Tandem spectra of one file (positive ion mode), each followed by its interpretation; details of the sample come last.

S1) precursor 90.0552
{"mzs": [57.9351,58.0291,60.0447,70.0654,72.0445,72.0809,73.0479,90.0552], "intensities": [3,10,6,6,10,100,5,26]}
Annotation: Tentative composition C3H8NO2+. Some main peaks are unassigned, so the spectrum may be mixed. Observed at 9.0 min.

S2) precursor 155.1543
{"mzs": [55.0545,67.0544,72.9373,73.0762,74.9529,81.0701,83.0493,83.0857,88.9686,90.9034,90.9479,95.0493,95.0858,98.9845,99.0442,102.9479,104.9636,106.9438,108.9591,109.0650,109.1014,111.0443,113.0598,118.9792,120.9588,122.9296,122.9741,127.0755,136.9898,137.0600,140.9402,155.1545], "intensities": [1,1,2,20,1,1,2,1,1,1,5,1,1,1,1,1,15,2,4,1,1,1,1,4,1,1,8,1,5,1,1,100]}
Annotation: Tentative composition C9H19N2+. The call may need more than this one scan. Observed at 9.1 min.

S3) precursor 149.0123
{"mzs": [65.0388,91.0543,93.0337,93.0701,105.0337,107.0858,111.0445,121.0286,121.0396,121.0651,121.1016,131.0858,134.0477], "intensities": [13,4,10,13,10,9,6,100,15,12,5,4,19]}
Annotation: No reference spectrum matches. No formula scored well. Observed at 8.9 min.

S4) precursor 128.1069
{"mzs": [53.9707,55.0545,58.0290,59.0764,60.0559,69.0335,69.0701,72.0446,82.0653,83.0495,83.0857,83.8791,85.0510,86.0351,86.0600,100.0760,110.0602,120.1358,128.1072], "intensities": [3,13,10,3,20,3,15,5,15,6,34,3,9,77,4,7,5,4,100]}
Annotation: Composition C7H14NO+; not identified further. Observed at 9.0 min.

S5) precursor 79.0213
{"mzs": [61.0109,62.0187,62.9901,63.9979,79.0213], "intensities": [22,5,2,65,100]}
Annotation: Dimethyl sulfoxide, C[S+](C)[O-]; C2H6OS, [M+H]+. No standard was run. Observed at 8.9 min.
Chance of each structure for C2H6OS [M+H]+: 0.90 Dimethyl sulfoxide, C[S+](C)[O-]; 0.10 not listed
Peak assignments: m/z 61.0109 C2H5S+ (H2O lost); m/z 79.0213 C2H7OS+ precursor

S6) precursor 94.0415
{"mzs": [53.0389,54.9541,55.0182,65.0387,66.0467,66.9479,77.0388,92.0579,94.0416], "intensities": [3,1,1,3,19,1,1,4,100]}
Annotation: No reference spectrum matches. No formula scored well. Neutral losses: CO to 66.0467. Small ions: 77.0388 C6H5+, 65.0387 C5H5+, 55.0182 C3H3O+, 53.0389 C4H5+. Observed at 8.9 min.

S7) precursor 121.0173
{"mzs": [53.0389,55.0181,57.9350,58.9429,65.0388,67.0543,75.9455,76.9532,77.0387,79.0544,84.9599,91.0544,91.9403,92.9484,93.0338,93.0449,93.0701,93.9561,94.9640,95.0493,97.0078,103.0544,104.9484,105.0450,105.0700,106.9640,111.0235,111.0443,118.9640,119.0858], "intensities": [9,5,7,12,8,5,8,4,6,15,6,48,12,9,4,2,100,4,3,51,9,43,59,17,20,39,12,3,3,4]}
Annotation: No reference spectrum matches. No formula scored well. Observed at 9.0 min.

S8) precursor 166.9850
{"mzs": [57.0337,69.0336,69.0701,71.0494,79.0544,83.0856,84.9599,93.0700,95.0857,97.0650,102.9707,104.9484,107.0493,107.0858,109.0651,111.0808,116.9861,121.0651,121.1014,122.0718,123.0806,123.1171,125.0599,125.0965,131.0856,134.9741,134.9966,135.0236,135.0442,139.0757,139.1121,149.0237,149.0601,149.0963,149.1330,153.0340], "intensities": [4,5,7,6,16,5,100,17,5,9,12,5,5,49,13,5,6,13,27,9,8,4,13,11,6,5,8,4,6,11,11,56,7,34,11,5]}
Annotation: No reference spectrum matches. No formula scored well. Observed at 8.9 min.

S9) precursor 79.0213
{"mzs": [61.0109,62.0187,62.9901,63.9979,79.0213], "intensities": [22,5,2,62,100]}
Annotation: Dimethyl sulfoxide, C[S+](C)[O-]; C2H6OS, [M+H]+. No standard was run. Observed at 9.1 min.
Chance of each structure for C2H6OS [M+H]+: 0.90 Dimethyl sulfoxide, C[S+](C)[O-]; 0.10 not listed
Peak assignments: m/z 61.0109 C2H5S+ (H2O lost); m/z 79.0213 C2H7OS+ precursor

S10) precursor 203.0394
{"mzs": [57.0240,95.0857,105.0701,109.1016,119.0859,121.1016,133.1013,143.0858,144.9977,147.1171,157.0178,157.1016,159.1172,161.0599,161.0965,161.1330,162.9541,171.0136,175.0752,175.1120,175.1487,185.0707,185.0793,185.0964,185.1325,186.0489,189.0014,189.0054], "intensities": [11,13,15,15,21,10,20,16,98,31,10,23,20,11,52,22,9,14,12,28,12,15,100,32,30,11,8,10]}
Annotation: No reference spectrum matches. No formula scored well. Neutral losses: CH4O to 171.0136. Small ions: 105.0701 C8H9+, 95.0857 C7H11+. Observed at 9.0 min.

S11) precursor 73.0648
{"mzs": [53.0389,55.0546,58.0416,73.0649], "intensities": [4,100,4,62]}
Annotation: C4H9O+; most likely C4H8O as [M+H]+. No structure assigned. Class: Organooxygen compounds. Observed at 8.9 min.
Chance of each structure for C4H8O [M+H]+: 0.47 Butanone, CCC(C)=O; 0.11 2-methylpropanal, CC(C)C=O; 0.42 not listed
Peak assignments: m/z 55.0546 C4H7+ (H2O lost); m/z 73.0649 C4H9O+ precursor

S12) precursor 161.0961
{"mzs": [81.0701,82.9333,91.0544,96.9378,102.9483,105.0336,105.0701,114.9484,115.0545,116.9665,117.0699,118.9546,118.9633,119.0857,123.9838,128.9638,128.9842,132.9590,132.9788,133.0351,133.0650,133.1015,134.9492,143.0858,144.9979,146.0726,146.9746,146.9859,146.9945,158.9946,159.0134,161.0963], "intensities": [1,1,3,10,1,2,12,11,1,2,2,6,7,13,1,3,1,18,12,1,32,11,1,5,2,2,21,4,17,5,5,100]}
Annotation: Composition C11H13O+; not identified further. Observed at 9.0 min.

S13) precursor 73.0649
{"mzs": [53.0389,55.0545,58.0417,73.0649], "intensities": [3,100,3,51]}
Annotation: C4H9O+; most likely C4H8O as [M+H]+. No structure assigned. Class: Organooxygen compounds. Observed at 9.1 min.
Chance of each structure for C4H8O [M+H]+: 0.47 Butanone, CCC(C)=O; 0.11 2-methylpropanal, CC(C)C=O; 0.42 not listed
Peak assignments: m/z 55.0545 C4H7+ (H2O lost); m/z 73.0649 C4H9O+ precursor

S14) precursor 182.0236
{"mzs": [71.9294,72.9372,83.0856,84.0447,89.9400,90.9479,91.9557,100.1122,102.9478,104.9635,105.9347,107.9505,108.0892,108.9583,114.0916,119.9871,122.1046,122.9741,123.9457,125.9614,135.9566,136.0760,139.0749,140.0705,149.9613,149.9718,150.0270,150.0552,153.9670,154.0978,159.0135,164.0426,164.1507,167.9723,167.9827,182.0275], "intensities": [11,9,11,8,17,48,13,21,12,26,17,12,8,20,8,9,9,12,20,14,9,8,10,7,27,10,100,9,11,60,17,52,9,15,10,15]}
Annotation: Reads as iron adduct ion (FeC4H14O4+). Observed at 8.9 min.

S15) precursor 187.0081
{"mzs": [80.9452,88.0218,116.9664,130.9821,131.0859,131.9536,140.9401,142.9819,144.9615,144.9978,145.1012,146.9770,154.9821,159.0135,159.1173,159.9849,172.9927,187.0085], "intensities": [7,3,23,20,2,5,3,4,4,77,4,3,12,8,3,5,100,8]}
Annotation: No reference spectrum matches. No formula scored well. Neutral losses: CH4O to 154.9821, C2H2O to 144.9978. Observed at 8.9 min.

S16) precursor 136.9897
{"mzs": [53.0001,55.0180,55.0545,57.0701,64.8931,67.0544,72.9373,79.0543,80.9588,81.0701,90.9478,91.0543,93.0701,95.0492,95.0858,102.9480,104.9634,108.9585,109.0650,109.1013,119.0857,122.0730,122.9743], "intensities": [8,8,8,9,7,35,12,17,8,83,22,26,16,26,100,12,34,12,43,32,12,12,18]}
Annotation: Reads as iron adduct ion (FeC2H9O3+). Observed at 9.0 min.

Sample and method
MS platform: Q Exactive HF
Extract: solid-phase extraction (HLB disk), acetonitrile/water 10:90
Method: LC-HRMS Q Exactive HF, positive mode
Setting: river, Luxembourg monitoring
Material: river surface water
Data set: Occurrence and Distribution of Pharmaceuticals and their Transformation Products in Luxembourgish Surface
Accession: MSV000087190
